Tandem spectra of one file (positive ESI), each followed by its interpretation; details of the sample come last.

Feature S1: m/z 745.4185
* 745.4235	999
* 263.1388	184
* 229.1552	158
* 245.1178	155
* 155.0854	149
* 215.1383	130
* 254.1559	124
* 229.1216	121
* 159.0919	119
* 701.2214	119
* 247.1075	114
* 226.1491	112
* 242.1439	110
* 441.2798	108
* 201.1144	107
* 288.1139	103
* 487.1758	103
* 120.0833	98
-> Tentative composition C32H66NaO17+. Another ion of the same compound would help confirm this. Elutes at 264 s.

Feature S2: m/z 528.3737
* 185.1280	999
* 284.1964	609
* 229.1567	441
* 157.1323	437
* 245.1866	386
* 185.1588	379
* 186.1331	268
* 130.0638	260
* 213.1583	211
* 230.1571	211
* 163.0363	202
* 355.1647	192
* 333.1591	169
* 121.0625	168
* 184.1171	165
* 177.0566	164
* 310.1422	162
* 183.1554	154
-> Likely formula C26H49N5O6 ([M+H]+, ion C26H50N5O6+). A better scan would help confirm this. (p = 0.92). Elutes at 301 s.
Peak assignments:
130.0638 = C9H8N+
157.1323 = C8H17N2O+
184.1171 = C7H14N5O+
185.1280 = C9H17N2O2+
213.1583 = C11H21N2O2+
229.1567 = C16H21O+
284.1964 = C14H26N3O3+

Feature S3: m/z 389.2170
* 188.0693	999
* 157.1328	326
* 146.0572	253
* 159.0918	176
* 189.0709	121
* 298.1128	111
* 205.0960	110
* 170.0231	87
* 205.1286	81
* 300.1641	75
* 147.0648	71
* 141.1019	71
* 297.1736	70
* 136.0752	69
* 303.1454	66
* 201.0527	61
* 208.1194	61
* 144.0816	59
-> Tentatively CC(C)CC(NC(=O)C(C)N)C(=O)NC(Cc1c[nH]c2ccccc12)C(=O)O or a related isomer (C20H28N4O4, [M+H]+). (p = 0.52). Elutes at 254 s.
Peak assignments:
136.0752 = C8H10NO+
141.1019 = C7H13N2O+
144.0816 = C10H10N+
157.1328 = C8H17N2O+
159.0918 = C10H11N2+
188.0693 = C11H10NO2+
201.0527 = C12H9O3+
205.0960 = C11H13N2O2+
205.1286 = C7H17N4O3+
Ranked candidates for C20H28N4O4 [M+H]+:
CC(C)CC(NC(=O)C(C)N)C(=O)NC(Cc1c[nH]c2ccccc12)C(=O)O (30%)
CCC(C)C(NC(=O)C(C)N)C(=O)NC(Cc1c[nH]c2ccccc12)C(=O)O (4%)
none of these (66%)

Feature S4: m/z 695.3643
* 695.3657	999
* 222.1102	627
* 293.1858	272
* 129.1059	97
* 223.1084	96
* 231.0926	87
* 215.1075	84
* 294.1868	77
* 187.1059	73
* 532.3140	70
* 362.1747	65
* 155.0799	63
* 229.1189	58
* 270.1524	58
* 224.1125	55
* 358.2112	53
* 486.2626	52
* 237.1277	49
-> Tentative composition C37H51N4O9+. A better scan would help confirm this. (p = 0.72). Elutes at 236 s.
Peak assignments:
155.0799 = C7H11N2O2+
187.1059 = C8H15N2O3+
215.1075 = C14H15O2+
237.1277 = C17H17O+
270.1524 = C10H24NO7+
362.1747 = C23H24NO3+
532.3140 = C32H42N3O4+
695.3657 = precursor
Ranked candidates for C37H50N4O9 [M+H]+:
NCCCN(CCCCN(CCCNC(=O)CCc1ccc(O)c(O)c1)C(=O)CCc1ccc(O)c(O)c1)C(=O)CCc1ccc(O)c(O)c1 (17%)
O=C(CCc1ccc(O)c(O)c1)NCCCNCCCCN(CCCNC(=O)CCc1ccc(O)c(O)c1)C(=O)CCc1ccc(O)c(O)c1 (in silico) (7%)
none of these (76%)

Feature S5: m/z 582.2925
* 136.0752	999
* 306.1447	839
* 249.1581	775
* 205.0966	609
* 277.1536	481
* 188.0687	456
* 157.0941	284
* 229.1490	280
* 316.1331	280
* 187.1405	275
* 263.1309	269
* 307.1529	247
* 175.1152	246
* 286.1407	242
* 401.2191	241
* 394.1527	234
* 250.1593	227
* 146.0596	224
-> Likely formula C30H39N5O7 ([M+H]+, ion C30H40N5O7+). Likely class: Polypeptides. A better scan would help confirm this. (p = 0.91). Elutes at 276 s.
Peak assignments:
136.0752 = C8H10NO+
146.0596 = C9H8NO+
188.0687 = C11H10NO2+
205.0966 = C11H13N2O2+
249.1581 = C14H21N2O2+
263.1309 = C16H15N4+
277.1536 = C15H21N2O3+
316.1331 = C21H18NO2+
394.1527 = C20H20N5O4+
Ranked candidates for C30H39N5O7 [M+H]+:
CCC(C)C(NC(=O)C(N)Cc1ccc(O)cc1)C(=O)NC(C(=O)NC(Cc1c[nH]c2ccccc12)C(=O)O)C(C)O (in silico) (8%)
CC(C)CC(NC(=O)C(N)Cc1ccc(O)cc1)C(=O)NC(C(=O)NC(Cc1c[nH]c2ccccc12)C(=O)O)C(C)O (in silico) (5%)
none of these (87%)

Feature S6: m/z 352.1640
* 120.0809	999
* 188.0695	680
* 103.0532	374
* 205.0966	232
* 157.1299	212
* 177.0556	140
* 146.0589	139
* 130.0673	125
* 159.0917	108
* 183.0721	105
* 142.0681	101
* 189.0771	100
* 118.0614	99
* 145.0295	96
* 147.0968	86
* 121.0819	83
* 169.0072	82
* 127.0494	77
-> Tentatively H-phe-trp-oh, NC(Cc1ccccc1)C(=O)NC(Cc1c[nH]c2ccccc12)C(=O)O or a related isomer (C20H21N3O3, [M+H]+). Likely class: Carboxylic acids and derivatives. (p = 0.56). Elutes at 243 s.
Peak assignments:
103.0532 = C8H7+
118.0614 = C3H8N3O2+
120.0809 = C8H10N+
127.0494 = C5H7N2O2+
145.0295 = C9H5O2+
146.0589 = C9H8NO+
159.0917 = C10H11N2+
177.0556 = C10H9O3+
188.0695 = C11H10NO2+
205.0966 = C11H13N2O2+
Ranked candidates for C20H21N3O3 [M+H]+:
H-phe-trp-oh, NC(Cc1ccccc1)C(=O)NC(Cc1c[nH]c2ccccc12)C(=O)O (47%)
2-(2-anilinopropanoylamino)-3-(1H-indol-3-yl)propanoic acid, CC(Nc1ccccc1)C(=O)NC(Cc1c[nH]c2ccccc12)C(=O)O (3%)
none of these (50%)

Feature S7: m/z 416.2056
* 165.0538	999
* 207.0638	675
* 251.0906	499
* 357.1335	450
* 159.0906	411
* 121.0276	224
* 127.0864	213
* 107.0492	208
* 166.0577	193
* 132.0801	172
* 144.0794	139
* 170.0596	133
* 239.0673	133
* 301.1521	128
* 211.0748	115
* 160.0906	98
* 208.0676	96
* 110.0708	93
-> Tentative composition C23H30NO6+. (p = 0.68). Elutes at 270 s.
Peak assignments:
107.0492 = C7H7O+
121.0276 = C7H5O2+
132.0801 = C9H10N+
144.0794 = C10H10N+
165.0538 = C9H9O3+
170.0596 = C11H8NO+
207.0638 = C11H11O4+
211.0748 = C14H11O2+
239.0673 = C15H11O3+
251.0906 = C13H15O5+
357.1335 = C20H21O6+ (C3H9N lost)

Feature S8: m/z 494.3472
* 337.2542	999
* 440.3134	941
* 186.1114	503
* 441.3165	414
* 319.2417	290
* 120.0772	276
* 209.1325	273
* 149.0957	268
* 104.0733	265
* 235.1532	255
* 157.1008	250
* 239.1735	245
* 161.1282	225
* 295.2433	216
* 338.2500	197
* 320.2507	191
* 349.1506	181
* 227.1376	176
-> Tentatively CCOC(=O)CNC(=O)CCC(C)C1CCC2C3C(O)CC4CC(O)CCC4(C)C3CC(O)C12C or a related isomer (C28H47NO6, [M+H]+). Likely class: Steroids and steroid derivatives. (p = 0.50). Elutes at 356 s.
Peak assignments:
149.0957 = C10H13O+
157.1008 = C12H13+
186.1114 = C9H16NO3+
209.1325 = C16H17+
235.1532 = C11H23O5+
337.2542 = C17H37O6+
338.2500 = C16H36NO6+
440.3134 = C28H42NO3+ (3 H2O lost)
Ranked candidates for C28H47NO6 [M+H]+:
CCOC(=O)CNC(=O)CCC(C)C1CCC2C3C(O)CC4CC(O)CCC4(C)C3CC(O)C12C (23%)
CCC(NC(=O)CCC(C)C1CCC2C3C(O)CC4CC(O)CCC4(C)C3CC(O)C12C)C(=O)O (in silico) (3%)
COC(=O)C(C)NC(=O)CCC(C)C1CCC2C3C(O)CC4CC(O)CCC4(C)C3CC(O)C12C (in silico) (3%)
none of these (71%)

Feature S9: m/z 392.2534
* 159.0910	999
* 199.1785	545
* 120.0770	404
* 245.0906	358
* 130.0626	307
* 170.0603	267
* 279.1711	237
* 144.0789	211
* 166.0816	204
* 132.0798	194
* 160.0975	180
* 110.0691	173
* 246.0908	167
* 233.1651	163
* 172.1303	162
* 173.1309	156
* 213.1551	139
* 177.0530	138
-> Likely formula C21H33N3O4 ([M+H]+, ion C21H34N3O4+). A better scan would help confirm this. (p = 0.71). Elutes at 270 s.
Peak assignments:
110.0691 = C5H8N3+
120.0770 = C3H10N3O2+
132.0798 = C9H10N+
144.0789 = C10H10N+
159.0910 = C10H11N2+
160.0975 = C7H14NO3+
166.0816 = C4H12N3O4+
170.0603 = C11H8NO+
173.1309 = C13H17+
177.0530 = C10H9O3+
199.1785 = C11H23N2O+
233.1651 = C14H21N2O+

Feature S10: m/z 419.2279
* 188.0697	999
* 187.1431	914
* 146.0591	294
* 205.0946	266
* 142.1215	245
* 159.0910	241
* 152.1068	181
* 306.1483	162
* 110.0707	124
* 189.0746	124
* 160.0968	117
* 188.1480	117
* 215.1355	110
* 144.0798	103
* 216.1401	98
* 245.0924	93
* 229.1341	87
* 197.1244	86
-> Likely formula C21H30N4O5 ([M+H]+, ion C21H31N4O5+). (p = 0.94). Elutes at 247 s.
Peak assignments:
110.0707 = C5H8N3+
142.1215 = C8H16NO+
144.0798 = C10H10N+
146.0591 = C9H8NO+
152.1068 = C9H14NO+
159.0910 = C10H11N2+
187.1431 = C9H19N2O2+
188.0697 = C11H10NO2+
197.1244 = C5H17N4O4+
205.0946 = C11H13N2O2+
229.1341 = C14H17N2O+
306.1483 = C20H20NO2+
Ranked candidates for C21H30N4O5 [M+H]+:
CCC(C)C(N)C(=O)NC(C(=O)NC(Cc1c[nH]c2ccccc12)C(=O)O)C(C)O (7%)
CC(C)CC(N)C(=O)NC(C(=O)NC(Cc1c[nH]c2ccccc12)C(=O)O)C(C)O (4%)
none of these (89%)

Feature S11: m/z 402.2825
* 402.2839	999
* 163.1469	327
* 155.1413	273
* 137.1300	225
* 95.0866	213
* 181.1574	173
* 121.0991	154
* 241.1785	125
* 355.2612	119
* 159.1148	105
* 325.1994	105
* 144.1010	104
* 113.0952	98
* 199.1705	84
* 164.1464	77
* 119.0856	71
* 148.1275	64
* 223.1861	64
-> Likely formula C21H39NO6 ([M+H]+, ion C21H40NO6+). A better scan would help confirm this. (p = 0.83). Elutes at 359 s.
Peak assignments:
95.0866 = C7H11+
113.0952 = C7H13O+
119.0856 = C9H11+
121.0991 = C9H13+
144.1010 = C7H14NO2+
155.1413 = C10H19O+
159.1148 = C12H15+
163.1469 = C12H19+
181.1574 = C12H21O+
199.1705 = C12H23O2+
241.1785 = C14H25O3+
325.1994 = C18H29O5+ (C3H11NO lost)
402.2839 = precursor

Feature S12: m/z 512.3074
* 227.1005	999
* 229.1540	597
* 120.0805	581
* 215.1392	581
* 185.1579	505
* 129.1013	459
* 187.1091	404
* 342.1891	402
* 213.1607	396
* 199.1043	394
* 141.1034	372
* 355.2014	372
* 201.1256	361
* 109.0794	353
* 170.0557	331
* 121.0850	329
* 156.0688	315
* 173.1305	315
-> Small ions: 141.1034 C7H13N2O+, 121.0850 C5H13O3+. Formula: undetermined. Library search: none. Elutes at 239 s.

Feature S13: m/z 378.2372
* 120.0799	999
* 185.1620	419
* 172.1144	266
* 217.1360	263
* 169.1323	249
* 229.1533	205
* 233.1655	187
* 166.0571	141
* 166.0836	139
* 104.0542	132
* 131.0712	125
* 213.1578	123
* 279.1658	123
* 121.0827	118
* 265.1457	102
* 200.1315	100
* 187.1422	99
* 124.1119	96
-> Likely formula C20H31N3O4 ([M+H]+, ion C20H32N3O4+). A better scan would help confirm this. (p = 0.82). Elutes at 244 s.
Peak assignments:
120.0799 = C8H10N+
124.1119 = C8H14N+
131.0712 = C6H11O3+
169.1323 = C9H17N2O+
187.1422 = C9H19N2O2+
213.1578 = C11H21N2O2+
229.1533 = C11H21N2O3+
233.1655 = C14H21N2O+
Ranked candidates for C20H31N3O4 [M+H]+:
Val-Phe-Ile, CCC(C)C(NC(=O)C(Cc1ccccc1)NC(=O)C(N)C(C)C)C(=O)O (7%)
Phe-Val-Ile, CCC(C)C(NC(=O)C(NC(=O)C(N)Cc1ccccc1)C(C)C)C(=O)O (3%)
Val-Phe-Leu, CC(C)CC(NC(=O)C(Cc1ccccc1)NC(=O)C(N)C(C)C)C(=O)O (3%)
none of these (87%)

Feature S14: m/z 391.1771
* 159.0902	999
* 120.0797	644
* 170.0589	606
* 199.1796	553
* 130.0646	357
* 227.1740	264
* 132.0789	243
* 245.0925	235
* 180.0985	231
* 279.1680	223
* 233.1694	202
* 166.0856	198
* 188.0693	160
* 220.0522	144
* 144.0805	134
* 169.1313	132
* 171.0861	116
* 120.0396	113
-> Tentatively H-trp-trp-oh, NC(Cc1c[nH]c2ccccc12)C(=O)NC(Cc1c[nH]c2ccccc12)C(=O)O or a related isomer (C22H22N4O3, [M+H]+). Likely class: Carboxylic acids and derivatives. (p = 0.53). Elutes at 269 s.
Peak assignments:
120.0797 = C8H10N+
130.0646 = C9H8N+
132.0789 = C9H10N+
144.0805 = C10H10N+
159.0902 = C10H11N2+
166.0856 = C9H12NO2+
170.0589 = C11H8NO+
171.0861 = C6H11N4O2+
188.0693 = C11H10NO2+
Ranked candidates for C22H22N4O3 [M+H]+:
H-trp-trp-oh, NC(Cc1c[nH]c2ccccc12)C(=O)NC(Cc1c[nH]c2ccccc12)C(=O)O (53%)
NC(Cc1c[nH]c2ccccc12)C(=O)OC(=O)C(N)Cc1c[nH]c2ccccc12 (5%)
none of these (42%)

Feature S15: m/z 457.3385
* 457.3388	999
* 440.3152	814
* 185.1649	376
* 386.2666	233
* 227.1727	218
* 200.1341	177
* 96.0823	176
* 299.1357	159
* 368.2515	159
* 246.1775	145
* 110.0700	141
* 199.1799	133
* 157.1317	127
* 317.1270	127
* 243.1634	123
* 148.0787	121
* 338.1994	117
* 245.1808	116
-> Tentative composition C28H45N2O3+. A better scan would help confirm this. Elutes at 281 s.

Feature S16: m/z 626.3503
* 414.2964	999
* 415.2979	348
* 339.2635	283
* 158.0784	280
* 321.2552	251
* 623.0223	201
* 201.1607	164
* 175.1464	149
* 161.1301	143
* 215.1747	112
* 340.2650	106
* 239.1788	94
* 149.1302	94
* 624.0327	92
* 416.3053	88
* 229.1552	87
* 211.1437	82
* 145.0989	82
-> Tentatively Glycochenodeoxycholic acid 3-glucuronide, CC(CCC(=O)NCC(=O)O)C1CCC2C3C(O)CC4CC(OC5OC(C(=O)O)C(O)C(O)C5O)CCC4(C)C3CCC12C or a related isomer (C32H51NO11, [M+H]+). Likely class: Steroids and steroid derivatives. (p = 0.52). Elutes at 354 s.
Peak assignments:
145.0989 = C11H13+
149.1302 = C11H17+
161.1301 = C12H17+
175.1464 = C13H19+
201.1607 = C15H21+
229.1552 = C16H21O+
239.1788 = C18H23+
321.2552 = C24H33+
339.2635 = C24H35O+
414.2964 = C26H40NO3+
Ranked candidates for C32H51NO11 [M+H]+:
Glycochenodeoxycholic acid 3-glucuronide, CC(CCC(=O)NCC(=O)O)C1CCC2C3C(O)CC4CC(OC5OC(C(=O)O)C(O)C(O)C5O)CCC4(C)C3CCC12C (29%)
CC(CCC(=O)NCC(=O)O)C1CCC2C3CCC4CC(OC5OC(C(=O)O)C(O)C(O)C5O)CCC4(C)C3CC(O)C12C (in silico) (5%)
none of these (66%)

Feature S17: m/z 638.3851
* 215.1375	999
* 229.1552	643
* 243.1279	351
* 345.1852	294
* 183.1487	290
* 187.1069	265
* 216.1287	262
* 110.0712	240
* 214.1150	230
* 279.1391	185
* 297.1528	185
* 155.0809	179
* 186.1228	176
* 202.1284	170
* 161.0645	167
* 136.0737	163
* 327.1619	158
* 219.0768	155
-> Likely formula C30H51N7O8 ([M+H]+, ion C30H52N7O8+). Likely class: Polypeptides. A better scan would help confirm this. (p = 0.86). Elutes at 259 s.
Peak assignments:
110.0712 = C5H8N3+
155.0809 = C7H11N2O2+
183.1487 = C10H19N2O+
186.1228 = C8H16N3O2+
187.1069 = C8H15N2O3+
202.1284 = C7H16N5O2+
215.1375 = C10H19N2O3+
219.0768 = C11H11N2O3+
243.1279 = C6H19N4O6+

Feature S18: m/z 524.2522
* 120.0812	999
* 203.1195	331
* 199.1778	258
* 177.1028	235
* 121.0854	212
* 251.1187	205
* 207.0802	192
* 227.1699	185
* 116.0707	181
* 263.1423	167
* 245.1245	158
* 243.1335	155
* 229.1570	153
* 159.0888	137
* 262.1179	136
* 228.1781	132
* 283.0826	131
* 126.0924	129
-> Small ions: 126.0924 C7H12NO+, 116.0707 C5H10NO2+. Formula: undetermined. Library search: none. Elutes at 263 s.

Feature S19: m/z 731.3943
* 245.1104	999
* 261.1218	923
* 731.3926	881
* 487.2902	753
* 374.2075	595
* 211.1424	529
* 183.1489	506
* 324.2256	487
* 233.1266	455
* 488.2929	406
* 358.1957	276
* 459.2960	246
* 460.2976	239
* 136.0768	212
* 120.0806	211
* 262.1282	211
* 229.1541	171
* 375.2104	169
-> Small ions: 120.0806 C8H10N+. Possible markers: 120.0806 (phenylalanine immonium). Formula: undetermined. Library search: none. Elutes at 257 s.

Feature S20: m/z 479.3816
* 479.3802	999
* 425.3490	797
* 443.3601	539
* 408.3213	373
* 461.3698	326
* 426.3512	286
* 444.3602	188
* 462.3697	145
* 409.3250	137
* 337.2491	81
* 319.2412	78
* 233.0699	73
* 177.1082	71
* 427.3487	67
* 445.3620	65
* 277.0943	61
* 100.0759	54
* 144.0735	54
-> Likely Putrescine-CA, CC(CCC(=O)NCCCCN)C1CCC2C3C(O)CC4CC(O)CCC4(C)C3CC(O)C12C or a close isomer (C28H50N2O4, [M+H]+). Likely class: Steroids and steroid derivatives. (p = 0.88). Elutes at 344 s.
Peak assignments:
100.0759 = C5H10NO+
337.2491 = C19H33N2O3+
425.3490 = C28H45N2O+ (3 H2O lost)
427.3487 = C24H47N2O4+ (C4H4 lost)
443.3601 = C28H47N2O2+ (2 H2O lost)
461.3698 = C28H49N2O3+ (H2O lost)
479.3802 = precursor
Ranked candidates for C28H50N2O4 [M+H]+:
Putrescine-CA, CC(CCC(=O)NCCCCN)C1CCC2C3C(O)CC4CC(O)CCC4(C)C3CC(O)C12C (48%)
CC(CCC(=O)NCCCCN)C1CCC2C3C(O)C(O)C4CC(O)CCC4(C)C3CCC12C (in silico) (3%)
none of these (49%)

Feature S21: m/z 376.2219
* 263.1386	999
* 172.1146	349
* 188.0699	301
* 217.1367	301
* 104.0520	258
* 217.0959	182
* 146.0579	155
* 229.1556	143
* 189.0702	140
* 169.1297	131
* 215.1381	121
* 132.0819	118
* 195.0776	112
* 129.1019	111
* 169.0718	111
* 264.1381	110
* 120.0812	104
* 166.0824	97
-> Tentative composition C20H30N3O4+. This spectrum alone may not be enough to confirm it. (p = 0.65). Elutes at 237 s.
Peak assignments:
120.0812 = C8H10N+
129.1019 = C6H13N2O+
132.0819 = C9H10N+
146.0579 = C9H8NO+
166.0824 = C4H12N3O4+
188.0699 = C11H10NO2+
189.0702 = C15H9+
215.1381 = C10H19N2O3+
217.0959 = C12H13N2O2+
263.1386 = C14H19N2O3+
264.1381 = C18H18NO+

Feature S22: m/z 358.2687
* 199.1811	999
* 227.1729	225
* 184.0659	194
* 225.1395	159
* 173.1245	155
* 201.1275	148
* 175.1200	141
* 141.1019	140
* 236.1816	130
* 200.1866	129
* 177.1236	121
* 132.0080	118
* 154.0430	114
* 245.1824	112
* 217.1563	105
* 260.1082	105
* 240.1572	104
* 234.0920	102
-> Composition C18H36N3O4+; not identified further. A better scan would help confirm this. (p = 0.93). Elutes at 250 s.
Peak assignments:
141.1019 = C7H13N2O+
177.1236 = C7H17N2O3+
199.1811 = C11H23N2O+
217.1563 = C15H21O+
227.1729 = C12H23N2O2+
240.1572 = C13H22NO3+
245.1824 = C12H25N2O3+
Ranked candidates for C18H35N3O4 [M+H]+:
Leu-leu-leu, CC(C)CC(N)C(=O)NC(CC(C)C)C(=O)NC(CC(C)C)C(=O)O (28%)
Ile-Ile-Ile, CCC(C)C(N)C(=O)NC(C(=O)NC(C(=O)O)C(C)CC)C(C)CC (13%)
Leu-Ile-Ile, CCC(C)C(NC(=O)C(NC(=O)C(N)CC(C)C)C(C)CC)C(=O)O (9%)
Leu-Leu-Ile, CCC(C)C(NC(=O)C(CC(C)C)NC(=O)C(N)CC(C)C)C(=O)O (5%)
Ile-Ile-Leu, CCC(C)C(N)C(=O)NC(C(=O)NC(CC(C)C)C(=O)O)C(C)CC (3%)
none of these (42%)

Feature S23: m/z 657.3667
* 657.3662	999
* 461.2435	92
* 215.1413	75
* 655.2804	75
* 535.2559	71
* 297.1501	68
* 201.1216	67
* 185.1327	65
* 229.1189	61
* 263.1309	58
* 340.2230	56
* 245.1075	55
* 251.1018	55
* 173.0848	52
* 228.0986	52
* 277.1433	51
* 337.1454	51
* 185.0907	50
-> Composition C28H58NaO15+; not identified further. Another ion of the same compound would help confirm this. (p = 0.91). Elutes at 251 s.
Peak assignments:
185.1327 = C14H17+
277.1433 = C16H21O4+
535.2559 = C21H43O15+
657.3662 = precursor

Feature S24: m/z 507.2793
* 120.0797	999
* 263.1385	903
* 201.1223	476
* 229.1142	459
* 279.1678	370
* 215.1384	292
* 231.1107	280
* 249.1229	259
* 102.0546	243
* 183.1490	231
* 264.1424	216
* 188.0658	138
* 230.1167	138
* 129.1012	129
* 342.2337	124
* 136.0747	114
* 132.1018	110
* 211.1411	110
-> Tentative composition C25H39N4O7+. (p = 0.80). Elutes at 267 s.
Peak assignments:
102.0546 = C4H8NO2+
120.0797 = C8H10N+
129.1012 = C6H13N2O+
132.1018 = C6H14NO2+
136.0747 = C8H10NO+
183.1490 = C10H19N2O+
188.0658 = C6H10N3O4+
201.1223 = C9H17N2O3+
215.1384 = C10H19N2O3+
229.1142 = C5H17N4O6+
231.1107 = C13H15N2O2+
249.1229 = C13H17N2O3+
263.1385 = C14H19N2O3+
342.2337 = C17H32N3O4+
Ranked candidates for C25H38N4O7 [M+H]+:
CC(C)CC(NC(=O)C(NC(=O)C(N)CCC(=O)O)C(C)C)C(=O)NC(Cc1ccccc1)C(=O)O (40%)
none of these (60%)

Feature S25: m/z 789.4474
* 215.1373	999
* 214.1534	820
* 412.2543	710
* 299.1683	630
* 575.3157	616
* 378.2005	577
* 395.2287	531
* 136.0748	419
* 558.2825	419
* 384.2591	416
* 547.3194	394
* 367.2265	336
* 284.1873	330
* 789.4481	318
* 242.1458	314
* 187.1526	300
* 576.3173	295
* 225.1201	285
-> Tentative composition C38H61N8O10+. (p = 0.80). Elutes at 280 s.
Peak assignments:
136.0748 = C8H10NO+
214.1534 = C10H20N3O2+
242.1458 = C6H20N5O5+
789.4481 = precursor

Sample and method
The study covers: Homo sapiens, Rattus norvegicus
MS platform: maXis
Preparation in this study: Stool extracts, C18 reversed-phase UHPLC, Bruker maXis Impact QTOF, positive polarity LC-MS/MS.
Sample: method: C18 RP-UHPLC, positive mode, Bruker maXis Impact; material: stool
Study: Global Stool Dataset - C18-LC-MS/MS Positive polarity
